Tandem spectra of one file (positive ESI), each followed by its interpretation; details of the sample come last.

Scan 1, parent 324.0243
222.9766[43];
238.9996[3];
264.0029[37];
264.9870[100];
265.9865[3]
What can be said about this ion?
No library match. Candidate ion formulas, none certain: C8H16KNO8P+ 0.27. Precursor loses C2H4O2 to 264.0029. tR 80.6 min.

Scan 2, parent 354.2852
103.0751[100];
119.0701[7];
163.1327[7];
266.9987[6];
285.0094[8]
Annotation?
Ion formula probably C17H40NO6+. tR 80.7 min.
Ranked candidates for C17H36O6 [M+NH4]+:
  0.31 CCCCOCCOCCOCOCCOCCOCCCC
  0.69 none of these

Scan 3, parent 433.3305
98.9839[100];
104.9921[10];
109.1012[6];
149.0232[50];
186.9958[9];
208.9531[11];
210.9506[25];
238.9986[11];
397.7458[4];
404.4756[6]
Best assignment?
Ion formula probably C27H45O4+. A better scan would help confirm this. Much of the strong signal is not assigned to this ion. tR 80.8 min.

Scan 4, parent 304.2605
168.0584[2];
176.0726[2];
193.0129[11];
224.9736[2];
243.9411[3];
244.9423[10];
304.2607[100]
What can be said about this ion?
Ion formula probably C18H35NNaO+. Another ion of the same compound would help confirm this. tR 80.8 min.

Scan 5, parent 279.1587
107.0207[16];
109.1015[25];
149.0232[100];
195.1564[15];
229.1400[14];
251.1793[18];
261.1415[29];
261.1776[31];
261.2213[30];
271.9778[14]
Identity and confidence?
Assigned ions: 149.0232 C8H5O3+, 109.1015 C8H13+. Ion C16H23O4+, likely [M+H]+ of C16H22O4; structure open. tR 81.0 min.

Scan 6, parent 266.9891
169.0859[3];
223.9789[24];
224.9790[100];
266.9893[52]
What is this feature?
Reads as inorganic or metal-containing ion. tR 81.1 min.

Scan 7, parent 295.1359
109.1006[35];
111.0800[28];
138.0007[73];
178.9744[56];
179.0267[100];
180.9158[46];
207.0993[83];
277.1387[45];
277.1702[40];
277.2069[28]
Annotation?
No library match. No formula scored well. By mass alone: 111.0800 C7H11O+, 109.1006 C8H13+. tR 81.2 min.

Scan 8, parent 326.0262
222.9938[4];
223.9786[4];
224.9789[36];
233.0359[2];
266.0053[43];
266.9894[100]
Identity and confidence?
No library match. Candidate ion formulas, none certain: C12H12N3O4S2+ 0.20. Precursor loses C2H4O2 to 266.0053. tR 81.2 min.

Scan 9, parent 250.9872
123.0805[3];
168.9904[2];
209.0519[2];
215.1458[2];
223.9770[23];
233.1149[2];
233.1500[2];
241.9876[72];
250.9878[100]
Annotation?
Reads as inorganic or metal-containing ion. tR 81.4 min.

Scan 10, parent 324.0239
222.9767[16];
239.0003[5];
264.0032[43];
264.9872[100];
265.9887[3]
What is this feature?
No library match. Candidate ion formulas, none certain: C8H16KNO8P+ 0.57. The first would be C8H16NO8P as [M+K]+. Under C8H16KNO8P+: fragments: 264.9872 C6H11KO7P+, 264.0032 C6H12KNO6P+. Precursor loses C2H4O2 to 264.0032. tR 81.7 min.

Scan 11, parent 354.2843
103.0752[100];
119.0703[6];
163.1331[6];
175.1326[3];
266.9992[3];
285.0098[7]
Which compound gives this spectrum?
Ion formula probably C17H40NO6+. tR 81.7 min.
Ranked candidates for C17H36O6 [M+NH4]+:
  0.47 CCCCOCCOCCOCOCCOCCOCCCC
  0.53 none of these

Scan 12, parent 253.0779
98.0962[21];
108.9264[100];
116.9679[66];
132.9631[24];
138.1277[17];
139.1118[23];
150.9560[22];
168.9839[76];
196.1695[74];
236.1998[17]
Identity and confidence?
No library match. No formula scored well. By mass alone: 98.0962 C6H12N+. tR 81.8 min.

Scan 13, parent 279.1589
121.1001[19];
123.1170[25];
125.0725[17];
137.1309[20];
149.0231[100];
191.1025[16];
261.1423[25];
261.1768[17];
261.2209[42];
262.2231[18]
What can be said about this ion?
Ion C16H23O4+, likely [M+H]+ of C16H22O4; structure open. tR 82.0 min.

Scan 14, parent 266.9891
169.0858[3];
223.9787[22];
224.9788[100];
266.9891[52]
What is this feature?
Reads as inorganic or metal-containing ion. tR 82.1 min.

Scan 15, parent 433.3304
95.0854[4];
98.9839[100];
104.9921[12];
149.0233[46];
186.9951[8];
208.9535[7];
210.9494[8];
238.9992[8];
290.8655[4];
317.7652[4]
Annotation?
Ion formula probably C27H45O4+. A better scan would help confirm this. Much of the strong signal is not assigned to this ion. tR 82.1 min.

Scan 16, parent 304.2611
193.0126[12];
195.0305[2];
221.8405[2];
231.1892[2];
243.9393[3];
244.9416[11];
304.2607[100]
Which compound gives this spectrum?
Ion formula probably C18H35NNaO+. Another ion of the same compound would help confirm this. tR 82.2 min.

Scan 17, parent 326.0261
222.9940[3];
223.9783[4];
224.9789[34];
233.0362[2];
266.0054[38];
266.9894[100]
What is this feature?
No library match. Candidate ion formulas, none certain: C14H7F3NO5+ 0.32. Precursor loses C2H4O2 to 266.0054. tR 82.2 min.

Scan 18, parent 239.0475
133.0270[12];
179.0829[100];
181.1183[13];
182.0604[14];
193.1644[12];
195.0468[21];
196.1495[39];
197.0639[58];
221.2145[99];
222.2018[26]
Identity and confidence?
Reads as inorganic or metal-containing ion. A better scan would help confirm this. tR 82.3 min.

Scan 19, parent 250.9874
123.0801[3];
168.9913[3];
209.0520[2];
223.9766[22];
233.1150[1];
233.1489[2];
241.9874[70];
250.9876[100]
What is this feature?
Reads as inorganic or metal-containing ion. tR 82.4 min.

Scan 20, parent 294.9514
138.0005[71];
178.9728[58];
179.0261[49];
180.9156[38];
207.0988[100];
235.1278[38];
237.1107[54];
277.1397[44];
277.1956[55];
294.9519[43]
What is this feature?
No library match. No formula scored well. tR 82.5 min.

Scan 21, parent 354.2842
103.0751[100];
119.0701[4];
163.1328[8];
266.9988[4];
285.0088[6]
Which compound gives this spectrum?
Ion formula probably C17H40NO6+. Class: Organooxygen compounds. tR 82.7 min.
Ranked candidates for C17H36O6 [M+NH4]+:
  0.47 CCCCOCCOCCOCOCCOCCOCCCC
  0.53 none of these

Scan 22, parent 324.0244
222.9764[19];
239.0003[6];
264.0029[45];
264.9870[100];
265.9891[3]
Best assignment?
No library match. Candidate ion formulas, none certain: C8H16KNO8P+ 0.20. Precursor loses C2H4O2 to 264.0029. tR 82.7 min.

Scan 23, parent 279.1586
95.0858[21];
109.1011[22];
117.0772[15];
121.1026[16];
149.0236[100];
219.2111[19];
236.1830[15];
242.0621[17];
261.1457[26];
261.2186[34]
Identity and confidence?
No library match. No formula scored well. By mass alone: 109.1011 C8H13+, 95.0858 C7H11+. tR 83.0 min.

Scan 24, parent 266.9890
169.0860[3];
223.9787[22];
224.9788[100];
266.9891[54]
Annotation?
Reads as inorganic or metal-containing ion. tR 83.1 min.

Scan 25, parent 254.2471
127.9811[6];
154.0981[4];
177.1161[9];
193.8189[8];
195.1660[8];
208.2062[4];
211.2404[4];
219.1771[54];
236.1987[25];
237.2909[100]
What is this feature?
Ion formula C16H32NO+; adduct and structure open. A better scan would help confirm this. Much of the strong signal is not assigned to this ion. tR 83.2 min.

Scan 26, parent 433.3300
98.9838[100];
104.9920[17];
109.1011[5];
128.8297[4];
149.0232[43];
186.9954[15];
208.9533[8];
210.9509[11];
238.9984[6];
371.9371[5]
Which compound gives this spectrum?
Ion formula C27H45O4+; adduct and structure open. A better scan would help confirm this. Much of the strong signal is not assigned to this ion. tR 83.3 min.

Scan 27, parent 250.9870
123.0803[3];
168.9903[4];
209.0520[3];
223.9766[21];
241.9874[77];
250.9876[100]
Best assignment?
Reads as inorganic or metal-containing ion. tR 83.4 min.

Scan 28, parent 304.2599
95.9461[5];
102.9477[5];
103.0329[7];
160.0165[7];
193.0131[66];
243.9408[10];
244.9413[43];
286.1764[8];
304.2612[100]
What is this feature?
Ion formula C18H35NNaO+; adduct and structure open. Another ion of the same compound would help confirm this. tR 83.5 min.

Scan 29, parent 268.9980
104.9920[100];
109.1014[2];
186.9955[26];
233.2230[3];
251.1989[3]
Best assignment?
Likely salt cluster ion: C6H9O6Na4+. tR 83.6 min.

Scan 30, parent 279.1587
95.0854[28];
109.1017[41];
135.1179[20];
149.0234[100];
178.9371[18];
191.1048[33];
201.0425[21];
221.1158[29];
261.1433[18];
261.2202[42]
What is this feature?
Fragments: 149.0234 C8H5O3+, 109.1017 C8H13+. Ion C16H23O4+, likely [M+H]+ of C16H22O4; structure open. tR 84.0 min.

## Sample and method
Sample origin: Homo sapiens
Instrument: LTQ Orbitrap Velos
Study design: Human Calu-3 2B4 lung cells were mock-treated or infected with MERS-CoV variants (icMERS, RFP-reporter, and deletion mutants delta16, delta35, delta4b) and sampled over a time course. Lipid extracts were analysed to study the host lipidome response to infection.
This injection: treatment: mock infection; material: Calu-3 2B4 cells; method: lipidomics, positive mode; time: 3 hours
Title: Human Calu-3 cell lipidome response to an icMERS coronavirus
